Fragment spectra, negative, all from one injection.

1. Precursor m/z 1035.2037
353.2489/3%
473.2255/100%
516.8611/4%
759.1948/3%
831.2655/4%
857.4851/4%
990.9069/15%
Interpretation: Ion formula probably C48H43O26-. Retention time: 3005 s. CE 35.

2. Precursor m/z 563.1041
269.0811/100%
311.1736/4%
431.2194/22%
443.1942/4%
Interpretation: Ion formula probably C25H23O15-. Confidence 0.57. Retention time: 3002 s. CE 35.
Annotated peaks: 269.0811 C16H13O4-

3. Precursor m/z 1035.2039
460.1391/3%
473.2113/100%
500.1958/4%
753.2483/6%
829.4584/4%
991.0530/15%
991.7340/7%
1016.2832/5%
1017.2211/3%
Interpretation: Ion formula probably C48H43O26-. Confidence 0.68. Retention time: 3004 s. CE 35.
Annotated peaks: 473.2113 C33H29O3-

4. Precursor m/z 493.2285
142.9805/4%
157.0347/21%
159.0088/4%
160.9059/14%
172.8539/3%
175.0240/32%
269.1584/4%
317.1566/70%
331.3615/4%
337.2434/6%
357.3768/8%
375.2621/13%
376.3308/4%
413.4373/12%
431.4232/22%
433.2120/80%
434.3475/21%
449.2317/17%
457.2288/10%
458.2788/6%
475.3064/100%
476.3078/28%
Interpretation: Ion formula probably C22H37O12-. Some main peaks are unassigned, so the spectrum may be mixed. Retention time: 3030 s. CE 35.

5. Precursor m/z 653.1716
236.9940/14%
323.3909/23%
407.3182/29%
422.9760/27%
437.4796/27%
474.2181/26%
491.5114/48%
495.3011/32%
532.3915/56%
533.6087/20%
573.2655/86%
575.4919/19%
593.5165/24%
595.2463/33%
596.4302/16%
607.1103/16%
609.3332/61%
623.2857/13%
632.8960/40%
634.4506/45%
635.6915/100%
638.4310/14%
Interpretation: The ion is C29H33O17-. Some main peaks are unassigned, so the spectrum may be mixed. Retention time: 2994 s. CE 35.

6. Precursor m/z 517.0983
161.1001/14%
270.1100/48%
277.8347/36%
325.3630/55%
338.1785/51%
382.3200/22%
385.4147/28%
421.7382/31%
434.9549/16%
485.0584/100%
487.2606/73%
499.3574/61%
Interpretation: Ion formula probably C24H21O13-. A better scan would help confirm this. Some main peaks are unassigned, so the spectrum may be mixed. Retention time: 3006 s. CE 35.

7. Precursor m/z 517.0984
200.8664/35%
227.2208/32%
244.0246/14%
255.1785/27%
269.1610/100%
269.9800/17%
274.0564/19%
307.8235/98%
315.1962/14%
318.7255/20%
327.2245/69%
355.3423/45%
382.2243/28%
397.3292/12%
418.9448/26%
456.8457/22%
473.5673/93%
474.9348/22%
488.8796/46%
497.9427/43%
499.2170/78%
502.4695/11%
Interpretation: Ion formula probably C24H21O13-. A better scan would help confirm this. Some main peaks are unassigned, so the spectrum may be mixed. Retention time: 2999 s. CE 35.

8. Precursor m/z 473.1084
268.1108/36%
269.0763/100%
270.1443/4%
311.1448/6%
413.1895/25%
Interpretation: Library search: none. Ranked ion formulas (unconfirmed): C15H27N2O11P2- (score 0.08, explains 79%). Retention time: 3029 s. CE 35.

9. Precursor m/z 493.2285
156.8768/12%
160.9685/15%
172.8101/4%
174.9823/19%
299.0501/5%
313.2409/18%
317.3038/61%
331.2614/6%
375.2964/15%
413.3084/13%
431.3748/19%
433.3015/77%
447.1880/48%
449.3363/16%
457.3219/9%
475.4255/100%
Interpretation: Ion formula probably C22H37O12-. A better scan would help confirm this. Some main peaks are unassigned, so the spectrum may be mixed. Retention time: 3028 s. CE 35.

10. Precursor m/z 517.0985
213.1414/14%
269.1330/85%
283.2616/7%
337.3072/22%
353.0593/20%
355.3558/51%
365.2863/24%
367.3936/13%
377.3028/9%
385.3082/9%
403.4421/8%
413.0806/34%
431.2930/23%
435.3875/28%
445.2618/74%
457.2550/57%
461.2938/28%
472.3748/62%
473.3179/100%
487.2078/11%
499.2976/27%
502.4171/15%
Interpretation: Ion formula probably C24H21O13-. Some main peaks are unassigned, so the spectrum may be mixed. Retention time: 2997 s. CE 35.

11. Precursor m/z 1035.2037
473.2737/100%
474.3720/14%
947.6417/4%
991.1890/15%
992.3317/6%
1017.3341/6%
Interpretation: Ion formula probably C48H43O26-. Retention time: 3008 s. CE 35.

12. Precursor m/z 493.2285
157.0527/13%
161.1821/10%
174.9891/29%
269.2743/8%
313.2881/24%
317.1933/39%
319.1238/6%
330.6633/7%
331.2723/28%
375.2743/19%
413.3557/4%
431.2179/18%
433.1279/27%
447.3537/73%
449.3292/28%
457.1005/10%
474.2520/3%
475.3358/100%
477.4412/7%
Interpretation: Ion formula probably C22H37O12-. Some main peaks are unassigned, so the spectrum may be mixed. Retention time: 3026 s. CE 35.

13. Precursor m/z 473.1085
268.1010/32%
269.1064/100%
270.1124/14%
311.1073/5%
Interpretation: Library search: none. Ranked ion formulas (unconfirmed): C15H27N2O11P2- (score 0.11, explains 82%). Retention time: 3015 s. CE 35.

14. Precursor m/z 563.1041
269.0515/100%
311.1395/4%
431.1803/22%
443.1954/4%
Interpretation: Ion formula probably C25H23O15-. Confidence 0.72. Retention time: 3003 s. CE 35.
Annotated peaks: 269.0515 C8H13O10-

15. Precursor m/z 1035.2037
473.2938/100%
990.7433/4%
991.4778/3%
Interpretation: Ion formula probably C48H43O26-. A better scan would help confirm this. Retention time: 3006 s. CE 35.

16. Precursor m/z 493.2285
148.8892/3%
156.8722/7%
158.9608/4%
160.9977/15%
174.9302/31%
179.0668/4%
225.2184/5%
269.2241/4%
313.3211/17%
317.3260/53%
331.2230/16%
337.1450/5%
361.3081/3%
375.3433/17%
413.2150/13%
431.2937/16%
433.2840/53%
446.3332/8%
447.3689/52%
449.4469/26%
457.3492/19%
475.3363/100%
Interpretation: Ion formula probably C22H37O12-. A better scan would help confirm this. Some main peaks are unassigned, so the spectrum may be mixed. Retention time: 3026 s. CE 35.

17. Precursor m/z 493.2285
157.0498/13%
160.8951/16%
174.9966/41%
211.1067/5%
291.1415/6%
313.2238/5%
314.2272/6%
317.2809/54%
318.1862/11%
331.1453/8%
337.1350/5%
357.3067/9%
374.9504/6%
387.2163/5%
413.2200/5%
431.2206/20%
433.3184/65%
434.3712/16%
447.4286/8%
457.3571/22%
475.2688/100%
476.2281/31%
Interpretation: Ion formula probably C22H37O12-. A better scan would help confirm this. Some main peaks are unassigned, so the spectrum may be mixed. Retention time: 3029 s. CE 35.

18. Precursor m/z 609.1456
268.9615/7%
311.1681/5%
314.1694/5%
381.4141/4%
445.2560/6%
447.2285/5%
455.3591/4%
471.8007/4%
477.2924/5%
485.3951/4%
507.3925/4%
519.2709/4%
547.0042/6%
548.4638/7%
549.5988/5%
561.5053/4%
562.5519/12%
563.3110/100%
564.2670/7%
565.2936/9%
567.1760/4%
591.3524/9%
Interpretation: Ion formula probably C27H29O16-. Some main peaks are unassigned, so the spectrum may be mixed. Retention time: 3033 s. CE 35.

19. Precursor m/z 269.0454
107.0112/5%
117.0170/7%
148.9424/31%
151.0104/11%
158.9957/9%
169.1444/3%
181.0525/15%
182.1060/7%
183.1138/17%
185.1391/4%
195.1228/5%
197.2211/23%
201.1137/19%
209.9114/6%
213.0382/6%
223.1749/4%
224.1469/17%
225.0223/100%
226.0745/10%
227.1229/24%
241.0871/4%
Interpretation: Ion formula probably C15H9O5-. A better scan would help confirm this. Some main peaks are unassigned, so the spectrum may be mixed. Retention time: 3005 s. CE 35.

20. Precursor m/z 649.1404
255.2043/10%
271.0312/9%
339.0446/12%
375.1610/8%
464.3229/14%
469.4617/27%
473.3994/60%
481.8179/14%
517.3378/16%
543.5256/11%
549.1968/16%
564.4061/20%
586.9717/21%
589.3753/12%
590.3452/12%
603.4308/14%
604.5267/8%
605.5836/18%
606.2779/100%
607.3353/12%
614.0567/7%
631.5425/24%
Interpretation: Ion formula probably C29H29O17-. Some main peaks are unassigned, so the spectrum may be mixed. Retention time: 3029 s. CE 35.

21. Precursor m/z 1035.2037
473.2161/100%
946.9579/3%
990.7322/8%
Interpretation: Ion formula probably C48H43O26-. Retention time: 3007 s. CE 35.

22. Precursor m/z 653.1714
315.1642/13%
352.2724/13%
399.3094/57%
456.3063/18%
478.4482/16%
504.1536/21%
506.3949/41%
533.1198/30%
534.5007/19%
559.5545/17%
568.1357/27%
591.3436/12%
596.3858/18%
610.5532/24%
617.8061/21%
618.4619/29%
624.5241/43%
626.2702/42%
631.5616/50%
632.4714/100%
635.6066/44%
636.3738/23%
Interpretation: Ion formula probably C29H33O17-. Some main peaks are unassigned, so the spectrum may be mixed. Retention time: 2998 s. CE 35.

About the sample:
Listed for the study as a whole: Petroselinum crispum, blank sample
Instrument: LTQ-FT (Thermo Fisher Scientific)
Sample metadata: tissue: root; organism: Petroselinum crispum; treatment: cultivation shelf grown, 15N labeled; cultivar: Paramount
Project: LC-MS analysis of parsley
Repository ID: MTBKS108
